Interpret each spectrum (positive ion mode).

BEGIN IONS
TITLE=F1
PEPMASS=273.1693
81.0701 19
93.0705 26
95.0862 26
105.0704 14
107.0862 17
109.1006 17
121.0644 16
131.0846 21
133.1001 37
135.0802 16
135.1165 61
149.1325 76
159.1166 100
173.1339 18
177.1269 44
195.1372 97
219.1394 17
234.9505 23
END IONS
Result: Tentatively the lipid FA 14:2;O3 (C14H24O5, [M+H]+). (p = 0.57). Retention time: 265 s.
Annotated peaks: 81.0701 = C6H9+ | 93.0705 = C7H9+ | 95.0862 = C7H11+ | 105.0704 = C8H9+ | 107.0862 = C8H11+ | 109.1006 = C8H13+ | 121.0644 = C8H9O+ | 131.0846 = C10H11+ | 133.1001 = C10H13+ | 135.0802 = C9H11O+ | 135.1165 = C10H15+ | 149.1325 = C11H17+ | 159.1166 = C12H15+ | 177.1269 = C12H17O+ (loss of C2H8O4) | 195.1372 = C12H19O2+ (loss of C2H6O3)

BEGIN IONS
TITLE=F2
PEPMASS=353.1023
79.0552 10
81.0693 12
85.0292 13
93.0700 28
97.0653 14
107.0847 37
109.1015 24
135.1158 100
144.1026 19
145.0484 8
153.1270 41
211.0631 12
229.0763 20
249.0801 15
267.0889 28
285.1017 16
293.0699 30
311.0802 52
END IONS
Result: Small ions: 144.1026 C7H14NO2+, 109.1015 C8H13+, 107.0847 C8H11+, 97.0653 C6H9O+, 93.0700 C7H9+, 85.0292 C4H5O2+, 81.0693 C6H9+, 79.0552 C6H7+. Retention time: 259 s.

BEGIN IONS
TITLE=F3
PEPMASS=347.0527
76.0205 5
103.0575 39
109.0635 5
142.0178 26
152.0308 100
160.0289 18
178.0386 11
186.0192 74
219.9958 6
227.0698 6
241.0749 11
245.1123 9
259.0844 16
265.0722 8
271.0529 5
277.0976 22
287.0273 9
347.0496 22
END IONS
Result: Tentatively CSCCCCNC(=S)SCC(NC(C)=O)C(=O)O (C11H20N2O3S3, [M+Na]+). Likely class: Carboxylic acids and derivatives. Another ion of the same compound would help confirm this. (p = 0.58). Retention time: 241 s.
Annotated peaks: 76.0205 = C2H6NS+ | 103.0575 = C5H11S+ | 109.0635 = C7H9O+ | 152.0308 = C5H7NNaO3+ | 271.0529 = C9H16N2NaO2S2+ (loss of C2H4OS) | 347.0496 = C11H20N2NaO3S3+ (precursor)

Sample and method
Organism: Homo sapiens
MS platform: impact
Preparation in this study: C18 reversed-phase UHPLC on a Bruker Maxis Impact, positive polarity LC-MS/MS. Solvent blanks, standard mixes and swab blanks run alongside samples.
Clinical group: type 1 diabetes
Material: Urine
Method: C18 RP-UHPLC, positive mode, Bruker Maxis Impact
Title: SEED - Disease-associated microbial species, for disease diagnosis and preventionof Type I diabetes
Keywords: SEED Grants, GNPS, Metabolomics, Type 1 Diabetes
